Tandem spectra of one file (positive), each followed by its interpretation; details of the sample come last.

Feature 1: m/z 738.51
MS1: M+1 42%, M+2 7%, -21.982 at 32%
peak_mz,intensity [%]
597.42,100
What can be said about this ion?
Tentative composition C41H73NO8P+. A better scan would help confirm this. Observed at 50.1 min. Energy setting: 35.

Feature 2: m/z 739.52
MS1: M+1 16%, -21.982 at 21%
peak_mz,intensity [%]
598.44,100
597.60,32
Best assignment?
Tentative composition C41H73NO8P+. What was isolated is the M+1 isotope of that ion. Observed at 50.1 min. Energy setting: 35.

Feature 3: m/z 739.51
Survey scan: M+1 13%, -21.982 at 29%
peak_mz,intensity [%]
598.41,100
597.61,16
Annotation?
Tentative composition C41H73NO8P+. What was isolated is the M+1 isotope of that ion. Observed at 50.2 min. Energy setting: 35.

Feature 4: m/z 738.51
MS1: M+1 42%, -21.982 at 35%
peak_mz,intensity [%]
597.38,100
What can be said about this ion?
Tentative composition C41H73NO8P+. A better scan would help confirm this. Observed at 50.2 min. Energy setting: 35.

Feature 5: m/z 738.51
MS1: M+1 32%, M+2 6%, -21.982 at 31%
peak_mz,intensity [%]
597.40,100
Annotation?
Tentative composition C41H73NO8P+. A better scan would help confirm this. Observed at 50.2 min. Energy setting: 35.

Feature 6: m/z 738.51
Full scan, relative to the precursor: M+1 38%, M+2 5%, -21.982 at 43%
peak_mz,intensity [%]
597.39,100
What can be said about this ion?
Tentative composition C41H73NO8P+. A better scan would help confirm this. Observed at 50.3 min. Energy setting: 35.

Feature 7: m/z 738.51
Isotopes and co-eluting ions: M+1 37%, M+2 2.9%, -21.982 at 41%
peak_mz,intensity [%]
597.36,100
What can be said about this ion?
Tentative composition C41H73NO8P+. A better scan would help confirm this. Observed at 50.4 min. Energy setting: 35.

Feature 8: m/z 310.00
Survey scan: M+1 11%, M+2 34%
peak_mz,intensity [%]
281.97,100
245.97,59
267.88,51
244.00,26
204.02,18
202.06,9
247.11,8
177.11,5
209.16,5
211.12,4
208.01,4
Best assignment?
Likely inorganic or metal-containing ion. A better scan would help confirm this. Observed at 55.2 min. Energy setting: 35.

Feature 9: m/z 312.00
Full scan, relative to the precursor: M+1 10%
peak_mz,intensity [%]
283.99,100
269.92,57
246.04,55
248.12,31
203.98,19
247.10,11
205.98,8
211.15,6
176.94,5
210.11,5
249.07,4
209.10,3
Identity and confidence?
Likely inorganic or metal-containing ion. Observed at 55.2 min. Energy setting: 35.

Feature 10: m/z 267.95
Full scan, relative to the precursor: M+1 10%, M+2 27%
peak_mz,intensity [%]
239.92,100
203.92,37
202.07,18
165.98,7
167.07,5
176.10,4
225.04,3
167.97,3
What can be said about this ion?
Likely inorganic or metal-containing ion. A better scan would help confirm this. Observed at 55.6 min. Energy setting: 35.

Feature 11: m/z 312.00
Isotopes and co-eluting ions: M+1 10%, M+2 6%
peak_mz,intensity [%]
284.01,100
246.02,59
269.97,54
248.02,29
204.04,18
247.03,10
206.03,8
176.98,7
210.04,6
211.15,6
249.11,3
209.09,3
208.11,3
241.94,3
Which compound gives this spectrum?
Likely inorganic or metal-containing ion. A better scan would help confirm this. Observed at 55.7 min. Energy setting: 35.

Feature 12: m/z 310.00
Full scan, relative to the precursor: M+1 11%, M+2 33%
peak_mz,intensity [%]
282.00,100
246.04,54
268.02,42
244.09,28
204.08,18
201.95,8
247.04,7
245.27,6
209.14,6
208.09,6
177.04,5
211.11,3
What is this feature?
Likely inorganic or metal-containing ion. A better scan would help confirm this. Observed at 55.7 min. Energy setting: 35.

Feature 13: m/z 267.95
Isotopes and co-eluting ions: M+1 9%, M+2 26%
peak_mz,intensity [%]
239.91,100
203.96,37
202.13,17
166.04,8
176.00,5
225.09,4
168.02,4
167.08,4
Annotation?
Likely inorganic or metal-containing ion. A better scan would help confirm this. Observed at 56.0 min. Energy setting: 35.

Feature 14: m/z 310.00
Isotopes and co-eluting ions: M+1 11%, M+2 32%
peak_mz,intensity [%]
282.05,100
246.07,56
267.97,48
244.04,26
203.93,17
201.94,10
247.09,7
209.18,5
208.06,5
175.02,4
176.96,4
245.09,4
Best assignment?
Likely inorganic or metal-containing ion. A better scan would help confirm this. Observed at 56.4 min. Energy setting: 35.

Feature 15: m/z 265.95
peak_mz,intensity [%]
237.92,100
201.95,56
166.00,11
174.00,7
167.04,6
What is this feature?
Likely inorganic or metal-containing ion. A better scan would help confirm this. Observed at 56.7 min. Energy setting: 35.

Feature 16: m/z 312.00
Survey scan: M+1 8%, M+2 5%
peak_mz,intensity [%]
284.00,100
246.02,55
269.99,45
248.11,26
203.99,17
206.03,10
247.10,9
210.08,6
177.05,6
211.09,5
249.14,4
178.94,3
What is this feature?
Likely inorganic or metal-containing ion. A better scan would help confirm this. Observed at 56.7 min. Energy setting: 35.

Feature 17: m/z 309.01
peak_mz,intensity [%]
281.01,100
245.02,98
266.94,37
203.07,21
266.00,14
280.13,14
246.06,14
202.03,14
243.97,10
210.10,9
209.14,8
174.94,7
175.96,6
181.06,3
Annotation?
Likely siloxane background ion. A better scan would help confirm this. Observed at 56.8 min. Energy setting: 35.

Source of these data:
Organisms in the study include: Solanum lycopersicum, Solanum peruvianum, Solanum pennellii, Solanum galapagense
MS platform: LTQ-FT (Thermo Fisher Scientific)
Run details: cultivar: LA1777; tissue: fruit; organism: Solanum habrochaites
Project: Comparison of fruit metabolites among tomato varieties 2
